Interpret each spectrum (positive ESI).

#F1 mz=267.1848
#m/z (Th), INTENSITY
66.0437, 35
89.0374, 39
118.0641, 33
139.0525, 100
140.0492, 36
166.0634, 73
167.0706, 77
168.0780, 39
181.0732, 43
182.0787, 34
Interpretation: Reads as calcium adduct ion (CaC14H29NO+). Estimated probability 0.55. Observed at 1.8 min.

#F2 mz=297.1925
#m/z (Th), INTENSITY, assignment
65.0382, 100, C5H5+
77.0372, 89, C6H5+
79.0393, 29, 
80.0486, 92, C5H6N+
91.0510, 80, 
93.0555, 62, 
115.0513, 29, 
134.0584, 37, C8H8NO+
166.0620, 45, 
167.0698, 86, 
Interpretation: C19H25N2O+; most likely C19H24N2O as [M+H]+. No structure assigned. This scan alone may not settle the call. Estimated probability 0.72. Observed at 1.6 min.

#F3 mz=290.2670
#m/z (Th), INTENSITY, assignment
53.0359, 14, 
55.0412, 27, 
57.0691, 60, C4H9+
68.0493, 18, C4H6N+
70.0644, 100, C4H8N+
71.0660, 12, 
74.0570, 10, 
77.0380, 15, C6H5+
86.0553, 18, 
118.9337, 9, 
Interpretation: C16H36NO3+; most likely C16H35NO3 as [M+H]+. No structure assigned. This scan alone may not settle the call. Estimated probability 0.82. Observed at 1.7 min.
Possible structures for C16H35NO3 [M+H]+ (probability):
- 2-[decyl-[2-(2-hydroxyethoxy)ethyl]amino]ethanol, CCCCCCCCCCN(CCO)CCOCCO 39%
- 2-[2-decoxyethyl(2-hydroxyethyl)amino]ethanol, CCCCCCCCCCOCCN(CCO)CCO 27%
- none of these 34%

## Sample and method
Sample origin: Antarctic bacteria
MS platform: Agilent QTOF
Run details: medium: ISP4
Title: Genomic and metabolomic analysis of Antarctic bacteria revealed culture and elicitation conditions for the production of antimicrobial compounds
Tags: Metabolome, Antarctic, Bacteria
